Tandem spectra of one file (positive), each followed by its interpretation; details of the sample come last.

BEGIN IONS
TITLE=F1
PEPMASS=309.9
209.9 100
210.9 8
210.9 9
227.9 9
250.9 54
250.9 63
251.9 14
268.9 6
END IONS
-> Reads as inorganic or metal-containing ion. Eluted at 0.4 min.

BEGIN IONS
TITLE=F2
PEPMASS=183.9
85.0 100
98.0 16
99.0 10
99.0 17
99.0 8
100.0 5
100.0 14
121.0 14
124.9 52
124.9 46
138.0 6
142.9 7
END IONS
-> Reads as inorganic or metal-containing ion. Eluted at 1.2 min.

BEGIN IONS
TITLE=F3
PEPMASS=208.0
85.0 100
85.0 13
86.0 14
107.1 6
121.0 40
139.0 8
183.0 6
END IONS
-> Reads as inorganic or metal-containing ion. Eluted at 1.2 min.

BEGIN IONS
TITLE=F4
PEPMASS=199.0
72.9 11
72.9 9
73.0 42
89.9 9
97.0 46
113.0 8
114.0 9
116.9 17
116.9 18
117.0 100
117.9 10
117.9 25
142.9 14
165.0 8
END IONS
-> Reads as inorganic or metal-containing ion. Eluted at 2.5 min.

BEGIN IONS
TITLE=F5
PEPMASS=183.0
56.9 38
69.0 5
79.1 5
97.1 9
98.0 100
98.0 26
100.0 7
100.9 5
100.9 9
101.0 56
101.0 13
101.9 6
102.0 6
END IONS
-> Reads as inorganic or metal-containing ion. Eluted at 7.0 min.

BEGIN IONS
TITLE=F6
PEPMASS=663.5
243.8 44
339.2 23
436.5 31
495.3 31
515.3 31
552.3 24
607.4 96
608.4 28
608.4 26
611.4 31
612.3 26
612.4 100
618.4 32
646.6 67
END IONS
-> Ion formula probably C42H64O4P+. A better scan would help confirm this. Eluted at 13.4 min.
Candidates for C42H63O4P [M+H]+, with the chance of each: Tris(2,4-di-tert-butylphenyl)phosphate, CC(C)(C)c1ccc(OP(=O)(Oc2ccc(C(C)(C)C)cc2C(C)(C)C)Oc2ccc(C(C)(C)C)cc2C(C)(C)C)c(C(C)(C)C)c1 0.13; tris(2,6-ditert-butylphenyl) phosphate, CC(C)(C)c1cccc(C(C)(C)C)c1OP(=O)(Oc1c(C(C)(C)C)cccc1C(C)(C)C)Oc1c(C(C)(C)C)cccc1C(C)(C)C 0.03; something else 0.84

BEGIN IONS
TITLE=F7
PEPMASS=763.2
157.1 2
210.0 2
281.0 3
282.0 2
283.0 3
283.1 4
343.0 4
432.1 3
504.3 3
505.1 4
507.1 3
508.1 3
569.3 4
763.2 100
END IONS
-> Ion formula probably C32H36NaO20+. Eluted at 15.1 min.

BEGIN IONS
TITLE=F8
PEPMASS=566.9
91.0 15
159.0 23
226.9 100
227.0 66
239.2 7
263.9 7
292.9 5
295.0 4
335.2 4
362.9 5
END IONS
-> Reads as inorganic or metal-containing ion. Eluted at 16.5 min.

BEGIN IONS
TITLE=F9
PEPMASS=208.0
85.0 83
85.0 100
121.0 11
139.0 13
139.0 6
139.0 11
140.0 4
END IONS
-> Reads as inorganic or metal-containing ion. Eluted at 16.8 min.

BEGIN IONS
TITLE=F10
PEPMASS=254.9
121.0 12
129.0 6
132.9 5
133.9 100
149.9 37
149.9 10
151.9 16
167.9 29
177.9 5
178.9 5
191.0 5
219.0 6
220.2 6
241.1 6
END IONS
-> Reads as inorganic or metal-containing ion. Eluted at 17.3 min.

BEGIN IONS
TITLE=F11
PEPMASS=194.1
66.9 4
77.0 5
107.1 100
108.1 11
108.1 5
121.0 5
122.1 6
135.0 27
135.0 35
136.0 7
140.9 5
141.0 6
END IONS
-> Ion formula probably C10H12NO3+. Eluted at 17.5 min.

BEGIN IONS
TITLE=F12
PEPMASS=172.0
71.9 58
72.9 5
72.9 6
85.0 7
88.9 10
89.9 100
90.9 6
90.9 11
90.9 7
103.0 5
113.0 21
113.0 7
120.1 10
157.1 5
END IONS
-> Reads as inorganic or metal-containing ion. Eluted at 18.9 min.

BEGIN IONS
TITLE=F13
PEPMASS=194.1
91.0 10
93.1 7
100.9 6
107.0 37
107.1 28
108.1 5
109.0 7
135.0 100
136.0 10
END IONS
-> Ion formula probably C10H12NO3+. Eluted at 19.3 min.

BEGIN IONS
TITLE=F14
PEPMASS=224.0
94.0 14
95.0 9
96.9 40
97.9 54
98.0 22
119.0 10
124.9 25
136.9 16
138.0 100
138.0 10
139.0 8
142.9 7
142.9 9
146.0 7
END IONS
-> Reads as inorganic or metal-containing ion. Eluted at 19.5 min.

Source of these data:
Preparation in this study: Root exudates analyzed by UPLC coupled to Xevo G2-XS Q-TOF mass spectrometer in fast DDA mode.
This injection: run type: pooled QC
Dataset: CoverCrop RootExudates LCMS/MS DDA
Accession: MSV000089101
